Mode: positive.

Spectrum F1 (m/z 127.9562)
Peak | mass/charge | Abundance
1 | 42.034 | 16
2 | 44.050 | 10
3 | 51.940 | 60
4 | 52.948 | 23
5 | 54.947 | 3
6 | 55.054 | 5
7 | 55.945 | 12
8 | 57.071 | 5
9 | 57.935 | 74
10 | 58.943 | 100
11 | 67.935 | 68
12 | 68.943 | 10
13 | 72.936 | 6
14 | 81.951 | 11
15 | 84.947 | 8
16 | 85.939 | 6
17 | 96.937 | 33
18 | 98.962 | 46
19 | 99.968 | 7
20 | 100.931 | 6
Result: Likely inorganic or metal-containing ion. Observed at 74.5 min.

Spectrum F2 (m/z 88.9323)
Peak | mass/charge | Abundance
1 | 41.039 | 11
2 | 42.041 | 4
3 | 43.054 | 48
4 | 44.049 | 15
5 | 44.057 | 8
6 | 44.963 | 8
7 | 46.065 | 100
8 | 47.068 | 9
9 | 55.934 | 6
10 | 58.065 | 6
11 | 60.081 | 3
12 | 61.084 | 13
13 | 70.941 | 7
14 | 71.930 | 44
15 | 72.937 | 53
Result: Reads as iron adduct ion (FeHO2+). Observed at 74.1 min.

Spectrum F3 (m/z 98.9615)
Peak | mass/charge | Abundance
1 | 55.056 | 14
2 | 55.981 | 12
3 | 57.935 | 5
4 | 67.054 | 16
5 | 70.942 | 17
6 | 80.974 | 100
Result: Likely inorganic or metal-containing ion. A better scan would help confirm this. Observed at 74.6 min.

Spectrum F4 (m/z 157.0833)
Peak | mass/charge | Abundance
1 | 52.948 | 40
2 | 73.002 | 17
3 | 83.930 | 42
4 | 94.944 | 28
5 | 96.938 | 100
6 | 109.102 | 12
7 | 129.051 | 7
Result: Likely inorganic or metal-containing ion. Observed at 73.6 min.

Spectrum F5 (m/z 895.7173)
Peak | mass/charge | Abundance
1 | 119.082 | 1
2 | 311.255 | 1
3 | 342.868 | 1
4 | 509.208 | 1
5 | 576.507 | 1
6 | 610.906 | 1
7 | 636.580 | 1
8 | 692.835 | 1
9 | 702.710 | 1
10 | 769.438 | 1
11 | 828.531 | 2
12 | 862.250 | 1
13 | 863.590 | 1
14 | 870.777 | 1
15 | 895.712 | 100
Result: The ion is C55H100KO6+. This ion alone may not settle the call. Observed at 74.4 min.

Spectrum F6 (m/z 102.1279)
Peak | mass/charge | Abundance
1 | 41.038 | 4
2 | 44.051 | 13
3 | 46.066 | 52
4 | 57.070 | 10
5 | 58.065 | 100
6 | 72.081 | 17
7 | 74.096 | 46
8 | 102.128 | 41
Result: Tentatively Triethylamine, CCN(CC)CC or a related isomer (C6H15N, [M+H]+). Likely class: Organonitrogen compounds. Observed at 73.8 min.
Ranked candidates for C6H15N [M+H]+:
Triethylamine, CCN(CC)CC, p=48%
not listed, p=52%
Annotated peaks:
44.051 C2H6N+ (loss of C4H10)
46.066 C2H8N+ (loss of C4H8)
57.070 C4H9+ (loss of C2H7N)
58.065 C3H8N+ (loss of C3H8)
72.081 C4H10N+ (loss of C2H6)
74.096 C4H12N+ (loss of C2H4)
102.128 precursor

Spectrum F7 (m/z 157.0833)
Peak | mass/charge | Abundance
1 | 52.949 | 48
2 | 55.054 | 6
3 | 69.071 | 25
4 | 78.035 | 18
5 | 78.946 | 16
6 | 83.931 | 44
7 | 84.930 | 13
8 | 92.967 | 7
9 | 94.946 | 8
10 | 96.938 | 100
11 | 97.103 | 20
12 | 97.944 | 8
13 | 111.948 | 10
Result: Likely inorganic or metal-containing ion. Observed at 74.1 min.

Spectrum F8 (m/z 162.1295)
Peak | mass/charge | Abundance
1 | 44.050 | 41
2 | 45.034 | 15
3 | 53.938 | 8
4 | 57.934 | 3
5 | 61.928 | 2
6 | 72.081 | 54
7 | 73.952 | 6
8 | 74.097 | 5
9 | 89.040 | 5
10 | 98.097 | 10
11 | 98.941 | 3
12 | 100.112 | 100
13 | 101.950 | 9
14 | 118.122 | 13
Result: Low-mass fragments fit 100.112 C6H14N+, 74.097 C4H12N+, 72.081 C4H10N+, 44.050 C2H6N+. Observed at 74.2 min.

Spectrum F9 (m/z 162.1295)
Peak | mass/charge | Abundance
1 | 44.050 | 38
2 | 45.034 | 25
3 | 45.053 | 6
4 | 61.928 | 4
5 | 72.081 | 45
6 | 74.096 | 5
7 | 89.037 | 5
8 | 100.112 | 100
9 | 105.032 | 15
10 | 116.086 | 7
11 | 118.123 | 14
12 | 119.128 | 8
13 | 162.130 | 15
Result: Low-mass fragments fit 100.112 C6H14N+, 74.096 C4H12N+, 44.050 C2H6N+. Observed at 73.6 min.

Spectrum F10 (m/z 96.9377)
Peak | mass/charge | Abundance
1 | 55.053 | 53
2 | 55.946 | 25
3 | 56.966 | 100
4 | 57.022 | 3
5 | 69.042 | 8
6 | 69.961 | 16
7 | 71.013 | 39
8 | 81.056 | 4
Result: Unknown. Observed at 74.6 min.

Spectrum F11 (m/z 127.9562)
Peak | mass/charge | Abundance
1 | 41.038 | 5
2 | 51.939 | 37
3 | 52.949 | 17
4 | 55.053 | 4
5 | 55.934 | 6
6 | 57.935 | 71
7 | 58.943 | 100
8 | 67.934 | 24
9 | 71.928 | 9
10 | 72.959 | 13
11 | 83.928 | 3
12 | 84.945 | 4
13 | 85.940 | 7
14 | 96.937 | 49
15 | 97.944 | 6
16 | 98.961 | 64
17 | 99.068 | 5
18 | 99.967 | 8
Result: Likely inorganic or metal-containing ion. Observed at 73.9 min.

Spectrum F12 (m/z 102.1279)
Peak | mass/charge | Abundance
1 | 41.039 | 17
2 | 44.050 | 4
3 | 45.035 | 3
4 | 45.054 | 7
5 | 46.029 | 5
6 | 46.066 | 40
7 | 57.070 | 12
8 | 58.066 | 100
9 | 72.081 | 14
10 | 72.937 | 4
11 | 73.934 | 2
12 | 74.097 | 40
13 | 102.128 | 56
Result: Tentatively Triethylamine, CCN(CC)CC or a related isomer (C6H15N, [M+H]+). Likely class: Organonitrogen compounds. Observed at 74.4 min.
Ranked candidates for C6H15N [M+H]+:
Triethylamine, CCN(CC)CC, p=47%
not listed, p=53%
Annotated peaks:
41.039 C3H5+ (loss of C3H11N)
44.050 C2H6N+ (loss of C4H10)
46.066 C2H8N+ (loss of C4H8)
57.070 C4H9+ (loss of C2H7N)
58.066 C3H8N+ (loss of C3H8)
72.081 C4H10N+ (loss of C2H6)
74.097 C4H12N+ (loss of C2H4)
102.128 precursor

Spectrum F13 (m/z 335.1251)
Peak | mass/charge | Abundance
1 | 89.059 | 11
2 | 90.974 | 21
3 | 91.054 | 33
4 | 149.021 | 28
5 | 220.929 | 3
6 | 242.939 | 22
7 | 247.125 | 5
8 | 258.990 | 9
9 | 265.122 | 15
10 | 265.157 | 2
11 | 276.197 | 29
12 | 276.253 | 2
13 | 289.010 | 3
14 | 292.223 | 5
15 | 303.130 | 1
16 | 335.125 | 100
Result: Tentatively Benzyl butyl phthalate, CCCCOC(=O)c1ccccc1C(=O)OCc1ccccc1 or a related isomer (C19H20O4, [M+Na]+). Observed at 73.7 min.

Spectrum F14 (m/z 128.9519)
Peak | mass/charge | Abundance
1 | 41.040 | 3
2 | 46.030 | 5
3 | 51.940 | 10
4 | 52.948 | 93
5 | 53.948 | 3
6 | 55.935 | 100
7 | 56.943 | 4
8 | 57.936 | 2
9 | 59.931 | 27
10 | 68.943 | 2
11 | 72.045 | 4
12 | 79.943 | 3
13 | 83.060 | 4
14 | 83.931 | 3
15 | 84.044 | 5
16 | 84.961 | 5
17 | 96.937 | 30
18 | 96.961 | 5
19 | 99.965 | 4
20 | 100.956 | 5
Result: Likely inorganic or metal-containing ion. Observed at 74.6 min.

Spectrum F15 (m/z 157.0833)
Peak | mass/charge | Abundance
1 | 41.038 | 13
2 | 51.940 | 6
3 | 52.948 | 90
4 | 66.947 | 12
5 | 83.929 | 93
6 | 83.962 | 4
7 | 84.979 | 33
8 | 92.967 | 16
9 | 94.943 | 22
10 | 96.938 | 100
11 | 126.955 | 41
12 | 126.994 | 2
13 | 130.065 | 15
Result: Likely inorganic or metal-containing ion. Observed at 74.7 min.

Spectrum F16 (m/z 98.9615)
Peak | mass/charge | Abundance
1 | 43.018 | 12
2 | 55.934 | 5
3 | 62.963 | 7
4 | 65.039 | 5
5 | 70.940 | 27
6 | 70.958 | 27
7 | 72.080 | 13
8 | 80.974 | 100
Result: Likely inorganic or metal-containing ion. Observed at 74.0 min.

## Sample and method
Organism: Homo sapiens
Instrument: 6545 Q-TOF LC/MS
Project: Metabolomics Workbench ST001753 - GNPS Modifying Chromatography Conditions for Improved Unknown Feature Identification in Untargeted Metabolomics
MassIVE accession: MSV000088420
